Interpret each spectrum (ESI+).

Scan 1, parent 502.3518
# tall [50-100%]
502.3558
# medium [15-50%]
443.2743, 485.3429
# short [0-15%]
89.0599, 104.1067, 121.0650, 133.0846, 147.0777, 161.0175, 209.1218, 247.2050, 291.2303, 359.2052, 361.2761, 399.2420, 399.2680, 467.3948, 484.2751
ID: Fragments with one fitting formula: 104.1067 C5H14NO+, 89.0599 C4H9O2+. No confident formula. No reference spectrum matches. Elutes at 1.7 min.

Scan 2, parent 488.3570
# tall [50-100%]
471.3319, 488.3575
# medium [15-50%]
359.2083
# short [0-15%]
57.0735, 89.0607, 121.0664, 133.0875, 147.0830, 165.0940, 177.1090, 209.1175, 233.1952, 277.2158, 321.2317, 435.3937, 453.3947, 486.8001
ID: Tentative composition C26H50NO7+. This spectrum alone may not be enough to confirm it. Estimated probability 0.58. Elutes at 1.2 min.
Annotated peaks: 488.3575 precursor | 471.3319 C26H47O7+ (NH3 lost) | 359.2083 C18H31O7+ | 209.1175 C12H17O3+
Possible structures for C26H46O7 [M+NH4]+ (probability): CC(C)(C)CC(C)(C)c1ccc(OCCOCCOCCOCCOCCOCCO)cc1, p=0.38 | other, p=0.62

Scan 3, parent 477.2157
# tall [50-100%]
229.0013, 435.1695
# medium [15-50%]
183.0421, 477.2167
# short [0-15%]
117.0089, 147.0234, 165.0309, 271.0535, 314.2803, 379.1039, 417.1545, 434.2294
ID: Tentative composition C22H39O7P2+. Estimated probability 0.74. Elutes at 1.7 min.
Annotated peaks: 477.2167 precursor | 435.1695 C19H33O7P2+ (C3H6 lost) | 229.0013 C5H11O6P2+ | 165.0309 C5H10O4P+

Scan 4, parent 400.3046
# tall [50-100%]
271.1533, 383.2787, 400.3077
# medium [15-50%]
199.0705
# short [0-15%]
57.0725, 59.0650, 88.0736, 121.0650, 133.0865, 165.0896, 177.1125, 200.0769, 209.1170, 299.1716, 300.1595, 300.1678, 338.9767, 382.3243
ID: [M+NH4]+ of C22H38O5; best candidate, uncertain: Triton X-45(n=4), CC(C)(C)CC(C)(C)c1ccc(OCCOCCOCCOCCO)cc1. Estimated probability 0.66. Elutes at 1.3 min.
Annotated peaks: 400.3077 precursor | 383.2787 C22H39O5+ (NH3 lost) | 271.1533 C14H23O5+ | 209.1170 C12H17O3+ | 121.0650 C8H9O+
Possible structures for C22H38O5 [M+NH4]+ (probability): Triton X-45(n=4), CC(C)(C)CC(C)(C)c1ccc(OCCOCCOCCOCCO)cc1, p=0.66 | CCCCCC(C)(C)c1ccc(OCCOCCOCCOCCO)cc1, p=0.03 | other, p=0.31

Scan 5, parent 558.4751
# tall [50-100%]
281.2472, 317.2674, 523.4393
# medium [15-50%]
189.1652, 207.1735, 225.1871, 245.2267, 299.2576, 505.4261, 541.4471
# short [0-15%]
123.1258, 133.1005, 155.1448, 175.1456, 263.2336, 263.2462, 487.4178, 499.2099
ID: Tentative composition C32H64NO6+. Estimated probability 0.89. Elutes at 1.8 min.
Annotated peaks: 541.4471 C32H61O6+ (NH3 lost) | 523.4393 C32H59O5+ (H2O + NH3 lost) | 505.4261 C32H57O4+ (2 H2O + NH3 lost) | 487.4178 C32H55O3+ (H9NO3 lost) | 317.2674 C18H37O4+ | 299.2576 C18H35O3+ | 281.2472 C18H33O2+ | 245.2267 C18H29+ | 225.1871 C14H25O2+ | 207.1735 C14H23O+ | 189.1652 C14H21+ | 133.1005 C10H13+

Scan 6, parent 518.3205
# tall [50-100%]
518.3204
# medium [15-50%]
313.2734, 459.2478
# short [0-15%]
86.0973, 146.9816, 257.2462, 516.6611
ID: A weak lead: LPC 16:0, C24H50NO7P, [M+Na]+. Estimated probability 0.64. Elutes at 1.5 min.
Annotated peaks: 518.3204 precursor | 459.2478 C21H41NaO7P+ (C3H9N lost) | 313.2734 C19H37O3+ | 146.9816 C2H5NaO4P+

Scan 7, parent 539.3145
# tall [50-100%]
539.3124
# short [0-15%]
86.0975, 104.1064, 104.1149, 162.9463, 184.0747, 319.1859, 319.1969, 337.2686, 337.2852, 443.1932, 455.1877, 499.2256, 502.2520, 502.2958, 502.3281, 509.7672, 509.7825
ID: Fragments with one fitting formula: 104.1064 C5H14NO+, 86.0975 C5H12N+. Possible markers: 104.1064 (choline). No confident formula. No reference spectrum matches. Elutes at 1.4 min.

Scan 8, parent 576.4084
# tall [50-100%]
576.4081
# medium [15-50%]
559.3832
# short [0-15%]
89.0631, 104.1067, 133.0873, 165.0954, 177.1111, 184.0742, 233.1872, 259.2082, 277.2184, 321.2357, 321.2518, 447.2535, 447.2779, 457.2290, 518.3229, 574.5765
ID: [M+NH4]+ of C30H54O9; best candidate, uncertain: Anapoe-X-114, CC(C)(C)CC(C)(C)c1ccc(OCCOCCOCCOCCOCCOCCOCCOCCO)cc1. Estimated probability 0.60. Elutes at 1.2 min.
Annotated peaks: 576.4081 precursor | 559.3832 C30H55O9+ (NH3 lost) | 277.2184 C18H29O2+ | 259.2082 C18H27O+ | 177.1111 C8H17O4+ | 133.0873 C6H13O3+
Possible structures for C30H54O9 [M+NH4]+ (probability): Anapoe-X-114, CC(C)(C)CC(C)(C)c1ccc(OCCOCCOCCOCCOCCOCCOCCOCCO)cc1, p=0.60 | CCCCCCCCc1ccc(OCCOCCOCCOCCOCCOCCOCCOCCO)cc1, p=0.04 | other, p=0.36

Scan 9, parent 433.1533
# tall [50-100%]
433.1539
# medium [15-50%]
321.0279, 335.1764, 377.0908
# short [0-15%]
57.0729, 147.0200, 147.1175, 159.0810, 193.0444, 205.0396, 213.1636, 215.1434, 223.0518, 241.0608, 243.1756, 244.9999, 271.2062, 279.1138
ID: Losses from the precursor: C4H8 to 377.0908, H3PO4 to 335.1764. Fragments with one fitting formula: 147.1175 C11H15+. Formula candidates: C24H27NaO4P+ (94% of fragment height). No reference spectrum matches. Elutes at 2.2 min.

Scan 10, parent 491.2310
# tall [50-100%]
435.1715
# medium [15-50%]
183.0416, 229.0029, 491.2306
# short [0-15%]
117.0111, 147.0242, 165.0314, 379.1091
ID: Tentative composition C23H41O7P2+. Estimated probability 0.59. Elutes at 1.9 min.
Annotated peaks: 491.2306 precursor | 435.1715 C19H33O7P2+ (C4H8 lost) | 379.1091 C15H25O7P2+ | 229.0029 C5H11O6P2+ | 165.0314 C5H10O4P+

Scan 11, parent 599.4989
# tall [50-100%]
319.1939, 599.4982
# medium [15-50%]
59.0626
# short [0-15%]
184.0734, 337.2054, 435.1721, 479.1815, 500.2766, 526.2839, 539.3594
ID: Tentative composition C34H67N2O6+. Another ion of the same compound would help confirm this. Elutes at 1.9 min.

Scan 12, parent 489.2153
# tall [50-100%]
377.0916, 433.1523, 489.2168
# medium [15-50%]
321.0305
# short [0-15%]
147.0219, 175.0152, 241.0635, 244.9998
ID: Tentative composition C23H39O7P2+. Another ion of the same compound would help confirm this. Estimated probability 0.79. Elutes at 2.2 min.
Annotated peaks: 489.2168 precursor | 433.1523 C19H31O7P2+ (C4H8 lost) | 377.0916 C15H23O7P2+ | 321.0305 C11H15O7P2+ | 175.0152 C6H8O4P+ | 147.0219 C5H8O3P+

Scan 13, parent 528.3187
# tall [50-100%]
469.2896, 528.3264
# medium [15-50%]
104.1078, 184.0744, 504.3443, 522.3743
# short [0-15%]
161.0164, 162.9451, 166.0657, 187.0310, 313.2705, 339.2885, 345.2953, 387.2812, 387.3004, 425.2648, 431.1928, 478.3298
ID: Losses from the precursor: C2H8NO4P to 387.3004. Fragments with one fitting formula: 104.1078 C5H14NO+. Possible markers: 104.1078 (choline). No confident formula. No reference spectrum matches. Elutes at 1.8 min.

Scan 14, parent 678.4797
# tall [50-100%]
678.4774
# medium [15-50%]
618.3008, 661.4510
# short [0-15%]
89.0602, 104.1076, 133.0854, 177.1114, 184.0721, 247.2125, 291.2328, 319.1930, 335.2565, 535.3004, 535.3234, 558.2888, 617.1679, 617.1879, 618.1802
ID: The ion is C35H68NO11+. Elutes at 1.4 min.

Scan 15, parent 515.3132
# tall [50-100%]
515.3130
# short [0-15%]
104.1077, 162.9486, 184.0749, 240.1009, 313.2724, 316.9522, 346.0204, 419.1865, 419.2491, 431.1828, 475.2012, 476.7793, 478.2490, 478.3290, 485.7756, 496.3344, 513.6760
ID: Fragments with one fitting formula: 104.1077 C5H14NO+. Possible markers: 104.1077 (choline). No confident formula. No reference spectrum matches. Elutes at 1.7 min.

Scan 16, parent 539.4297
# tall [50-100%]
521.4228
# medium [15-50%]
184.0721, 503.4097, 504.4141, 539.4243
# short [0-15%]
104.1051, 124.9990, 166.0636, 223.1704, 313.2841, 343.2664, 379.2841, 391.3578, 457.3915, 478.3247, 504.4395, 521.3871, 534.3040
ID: Tentative composition C32H59O6+. Estimated probability 0.66. Elutes at 1.6 min.
Annotated peaks: 521.4228 C32H57O5+ (H2O lost) | 503.4097 C32H55O4+ (2 H2O lost) | 457.3915 C27H53O5+ (C5H6O lost) | 391.3578 C26H47O2+ | 379.2841 C23H39O4+ | 223.1704 C14H23O2+ | 184.0721 C9H12O4+•
Possible structures for C32H58O6 [M+H]+ (probability): 13,20-dioxodotriacontanedioic acid, O=C(O)CCCCCCCCCCCC(=O)CCCCCCC(=O)CCCCCCCCCCCC(=O)O, p=0.12 | other, p=0.88

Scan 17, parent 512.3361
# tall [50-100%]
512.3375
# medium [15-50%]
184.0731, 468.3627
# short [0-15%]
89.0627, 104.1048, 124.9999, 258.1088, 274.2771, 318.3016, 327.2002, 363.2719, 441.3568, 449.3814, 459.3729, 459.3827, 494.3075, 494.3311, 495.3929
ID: Tentative composition C24H51NO8P+. This scan alone may not settle the call. Elutes at 1.2 min.

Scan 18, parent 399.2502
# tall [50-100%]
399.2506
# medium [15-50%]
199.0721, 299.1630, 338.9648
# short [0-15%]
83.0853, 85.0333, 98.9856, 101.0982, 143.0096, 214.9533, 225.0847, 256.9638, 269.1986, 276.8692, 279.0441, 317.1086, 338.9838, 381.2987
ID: Likely Tri(butoxyethyl)phosphate, CCCCOCCOP(=O)(OCCOCCCC)OCCOCCCC (C18H39O7P, [M+H]+). Estimated probability 0.80. Elutes at 1.2 min.
Annotated peaks: 399.2506 precursor | 299.1630 C12H28O6P+ | 199.0721 C6H16O5P+ | 143.0096 C2H8O5P+ | 98.9856 H4O4P+ | 83.0853 C6H11+
Possible structures for C18H39O7P [M+H]+ (probability): Tri(butoxyethyl)phosphate, CCCCOCCOP(=O)(OCCOCCCC)OCCOCCCC, p=0.80 | other, p=0.20

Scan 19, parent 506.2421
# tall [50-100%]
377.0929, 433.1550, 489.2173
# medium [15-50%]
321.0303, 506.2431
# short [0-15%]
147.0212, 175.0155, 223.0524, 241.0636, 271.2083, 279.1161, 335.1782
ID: Ion C23H42NO7P2+, likely [M+NH4]+ of C23H38O7P2; structure open. Estimated probability 0.81. Elutes at 2.2 min.
Annotated peaks: 506.2431 precursor | 489.2173 C23H39O7P2+ (NH3 lost) | 433.1550 C19H31O7P2+ (C4H11N lost) | 377.0929 C15H23O7P2+ | 335.1782 C19H28O3P+ | 321.0303 C11H15O7P2+ | 147.0212 C5H8O3P+
Possible structures for C23H38O7P2 [M+NH4]+ (probability): CC(C)(C)c1cc(C(C)(C)C)c(OP2OCC3(CO2)COP(=O)(O)OC3)c(C(C)(C)C)c1 (in silico), p=0.18 | other, p=0.82

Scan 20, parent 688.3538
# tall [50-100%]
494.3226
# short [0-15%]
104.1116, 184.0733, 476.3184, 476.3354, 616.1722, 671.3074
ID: Formula candidates: C33H54NO14+ (68% of fragment height). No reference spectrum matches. Elutes at 1.2 min.

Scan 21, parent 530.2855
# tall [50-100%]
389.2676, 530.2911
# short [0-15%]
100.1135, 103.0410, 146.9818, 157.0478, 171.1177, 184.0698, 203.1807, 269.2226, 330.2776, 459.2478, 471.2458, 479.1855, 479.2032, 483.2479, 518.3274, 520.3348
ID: Tentative composition C26H45NO8P+. Estimated probability 0.84. Elutes at 1.5 min.
Annotated peaks: 530.2911 precursor | 483.2479 C25H40O7P+ (CH5NO lost) | 389.2676 C24H37O4+ | 203.1807 C15H23+

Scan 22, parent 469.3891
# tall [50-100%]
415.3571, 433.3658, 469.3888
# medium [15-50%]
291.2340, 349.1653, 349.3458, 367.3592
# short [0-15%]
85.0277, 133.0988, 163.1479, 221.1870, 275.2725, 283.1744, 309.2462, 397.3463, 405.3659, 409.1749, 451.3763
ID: Ion C28H53O5+, likely [M+H]+ of C28H52O5; structure open. Estimated probability 0.85. Elutes at 1.6 min.
Annotated peaks: 469.3888 precursor | 451.3763 C28H51O4+ (H2O lost) | 433.3658 C28H49O3+ (2 H2O lost) | 415.3571 C28H47O2+ (3 H2O lost) | 397.3463 C28H45O+ (H8O4 lost) | 367.3592 C24H47O2+ | 349.3458 C24H45O+ | 275.2725 C20H35+ | 163.1479 C12H19+ | 85.0277 C4H5O2+

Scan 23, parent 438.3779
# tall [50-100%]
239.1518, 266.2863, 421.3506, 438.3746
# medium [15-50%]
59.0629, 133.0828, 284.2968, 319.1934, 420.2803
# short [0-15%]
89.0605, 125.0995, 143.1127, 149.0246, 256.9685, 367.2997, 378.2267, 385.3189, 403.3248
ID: The ion is C23H52NO6+. This scan alone may not settle the call. Elutes at 2.2 min.

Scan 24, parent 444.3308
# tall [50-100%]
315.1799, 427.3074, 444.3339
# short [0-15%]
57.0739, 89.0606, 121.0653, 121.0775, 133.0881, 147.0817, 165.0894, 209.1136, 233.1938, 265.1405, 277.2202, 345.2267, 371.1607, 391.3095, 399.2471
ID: Likely CC(C)(C)CC(C)(C)c1ccc(OCCOCCOCCOCCOCCO)cc1 (C24H42O6, [M+NH4]+). Estimated probability 0.77. Elutes at 1.2 min.
Annotated peaks: 444.3339 precursor | 427.3074 C24H43O6+ (NH3 lost) | 345.2267 C18H33O6+ (C6H13N lost) | 315.1799 C16H27O6+ | 147.0817 C10H11O+ | 121.0653 C8H9O+
Possible structures for C24H42O6 [M+NH4]+ (probability): CC(C)(C)CC(C)(C)c1ccc(OCCOCCOCCOCCOCCO)cc1, p=0.77 | other, p=0.23

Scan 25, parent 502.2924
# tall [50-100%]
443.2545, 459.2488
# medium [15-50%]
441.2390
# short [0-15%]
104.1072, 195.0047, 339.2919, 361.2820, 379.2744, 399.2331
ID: Probably LPE 18:1, C23H46NO7P, as [M+Na]+. Estimated probability 0.84. Elutes at 2.0 min.
Annotated peaks: 459.2488 C21H41NaO7P+ (C2H5N lost) | 441.2390 C21H39NaO6P+ (C2H7NO lost) | 339.2919 C21H39O3+ | 104.1072 C5H14NO+

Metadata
Sample origin: Homo sapiens
Clinical group: treatment-resistant depression
Treatment: electroconvulsive therapy
Material: blood plasma
Method: QTOF positive mode
Time: baseline before first ECT
Title: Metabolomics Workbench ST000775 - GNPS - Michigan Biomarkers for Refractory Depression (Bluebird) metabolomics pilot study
